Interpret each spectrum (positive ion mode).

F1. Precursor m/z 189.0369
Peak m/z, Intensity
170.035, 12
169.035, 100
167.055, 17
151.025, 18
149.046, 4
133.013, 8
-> Tentative composition C5H10NaO6+. Another ion of the same compound would help confirm this. Some main peaks are unassigned, so the spectrum may be mixed. RT 3.2 min.

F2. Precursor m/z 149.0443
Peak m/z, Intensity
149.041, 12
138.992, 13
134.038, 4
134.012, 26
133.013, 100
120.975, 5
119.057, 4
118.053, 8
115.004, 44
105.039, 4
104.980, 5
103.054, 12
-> Tentative composition C4H6N4NaO+. This scan alone may not settle the call. RT 3.2 min.

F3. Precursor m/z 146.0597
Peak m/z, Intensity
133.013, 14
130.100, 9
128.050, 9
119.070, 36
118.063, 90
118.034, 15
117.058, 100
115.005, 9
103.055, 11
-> Neutral losses: HNCO to 103.055. Ion formula C9H8NO+; adduct and structure open. This scan alone may not settle the call. RT 3.2 min.

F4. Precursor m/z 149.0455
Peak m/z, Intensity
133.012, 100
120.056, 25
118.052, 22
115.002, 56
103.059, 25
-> Tentative composition C5H9O5+. This scan alone may not settle the call. RT 3.3 min.

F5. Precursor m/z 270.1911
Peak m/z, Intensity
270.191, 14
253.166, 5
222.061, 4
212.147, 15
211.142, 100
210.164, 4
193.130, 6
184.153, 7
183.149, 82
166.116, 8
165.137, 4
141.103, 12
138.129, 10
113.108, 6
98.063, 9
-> Tentatively cyclo(L-Leu-Arg), CC(C)CC1NC(=O)C(CCCNC(=N)N)NC1=O or a related isomer (C12H23N5O2, [M+H]+). Class: Carboxylic acids and derivatives. RT 3.3 min.
Candidates for C12H23N5O2 [M+H]+, with the chance of each: cyclo(L-Leu-Arg), CC(C)CC1NC(=O)C(CCCNC(=N)N)NC1=O 0.25; CCC(C)C1NC(=O)C(CCCNC(=N)N)NC1=O (in silico) 0.06; other 0.69

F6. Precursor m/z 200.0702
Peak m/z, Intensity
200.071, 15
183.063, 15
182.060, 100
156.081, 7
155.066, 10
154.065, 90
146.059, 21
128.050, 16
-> Neutral losses: H2O to 182.060, CH2O2 to 154.065. Likely 3-quinolin-2-ylprop-2-enoic acid, O=C(O)C=Cc1ccc2ccccc2n1 (C12H9NO2, [M+H]+). RT 3.4 min.
Candidates for C12H9NO2 [M+H]+, with the chance of each: 3-quinolin-2-ylprop-2-enoic acid, O=C(O)C=Cc1ccc2ccccc2n1 0.74; other 0.26

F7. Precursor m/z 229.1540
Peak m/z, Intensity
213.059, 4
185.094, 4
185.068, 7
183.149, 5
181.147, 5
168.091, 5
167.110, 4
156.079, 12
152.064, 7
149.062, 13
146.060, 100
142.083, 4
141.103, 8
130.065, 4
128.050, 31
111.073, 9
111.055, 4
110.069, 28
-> Tentative composition C11H21N2O3+. This spectrum alone may not be enough to confirm it. Some main peaks are unassigned, so the spectrum may be mixed. RT 3.6 min.

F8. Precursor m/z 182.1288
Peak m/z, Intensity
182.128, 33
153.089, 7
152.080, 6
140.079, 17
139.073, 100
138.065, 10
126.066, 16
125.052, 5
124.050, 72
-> Neutral losses: C4H8 to 126.066. C9H16N3O+; most likely C9H15N3O as [M+H]+. No structure assigned. This scan alone may not settle the call. RT 3.8 min.

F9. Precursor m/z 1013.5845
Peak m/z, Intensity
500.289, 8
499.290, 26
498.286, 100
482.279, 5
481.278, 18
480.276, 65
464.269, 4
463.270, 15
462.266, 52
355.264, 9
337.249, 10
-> Tentative composition C52H89N2O13S2+. Another ion of the same compound would help confirm this. RT 4.1 min.

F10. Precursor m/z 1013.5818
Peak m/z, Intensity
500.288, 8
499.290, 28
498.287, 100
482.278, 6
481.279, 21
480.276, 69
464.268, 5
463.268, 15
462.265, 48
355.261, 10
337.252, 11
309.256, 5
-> Tentative composition C52H89N2O13S2+. Another ion of the same compound would help confirm this. RT 4.2 min.

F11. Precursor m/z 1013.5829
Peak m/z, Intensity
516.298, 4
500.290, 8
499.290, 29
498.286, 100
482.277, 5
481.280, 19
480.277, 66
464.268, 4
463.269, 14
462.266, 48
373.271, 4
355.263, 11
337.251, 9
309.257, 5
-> Tentative composition C52H89N2O13S2+. Another ion of the same compound would help confirm this. RT 4.2 min.

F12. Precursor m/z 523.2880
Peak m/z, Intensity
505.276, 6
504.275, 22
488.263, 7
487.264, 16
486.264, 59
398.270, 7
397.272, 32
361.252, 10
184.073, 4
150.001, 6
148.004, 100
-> Neutral losses: 2 H2O to 487.264. Likely Taurodeoxycholic acid, CC(CCC(=O)NCCS(=O)(=O)O)C1CCC2C3CCC4CC(O)CCC4(C)C3CC(O)C12C or a close isomer (C26H45NO6S, [M+Na]+). Class: Steroids and steroid derivatives. The selected precursor is its M+1 isotope peak. RT 4.7 min.

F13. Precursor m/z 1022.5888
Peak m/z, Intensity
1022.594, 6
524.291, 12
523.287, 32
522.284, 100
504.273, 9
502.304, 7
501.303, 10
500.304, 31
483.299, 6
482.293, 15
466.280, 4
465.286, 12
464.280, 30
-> Tentative composition C52H90N2NaO12S2+. The selected precursor is its M+1 isotope peak. RT 4.8 min.

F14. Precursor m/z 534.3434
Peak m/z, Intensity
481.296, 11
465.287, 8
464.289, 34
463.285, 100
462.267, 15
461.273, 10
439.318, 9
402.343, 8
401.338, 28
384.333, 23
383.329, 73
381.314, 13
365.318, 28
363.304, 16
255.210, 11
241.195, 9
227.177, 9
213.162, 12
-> Tentative composition C27H52NO7S+. RT 5.3 min.

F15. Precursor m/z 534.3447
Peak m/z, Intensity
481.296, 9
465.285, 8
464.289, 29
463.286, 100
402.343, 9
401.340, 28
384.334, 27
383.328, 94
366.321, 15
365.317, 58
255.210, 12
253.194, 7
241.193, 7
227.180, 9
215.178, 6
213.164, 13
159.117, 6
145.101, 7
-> Tentative composition C27H52NO7S+. RT 5.4 min.

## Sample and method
Source given for the study: animalia
Instrument: maXis
Preparation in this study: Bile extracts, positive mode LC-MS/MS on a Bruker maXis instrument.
Material: bile
Method: positive mode LC-MS/MS, maXis
Study: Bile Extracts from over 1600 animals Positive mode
Tags: Bile Acids, Animals, Bile Salts
Accession: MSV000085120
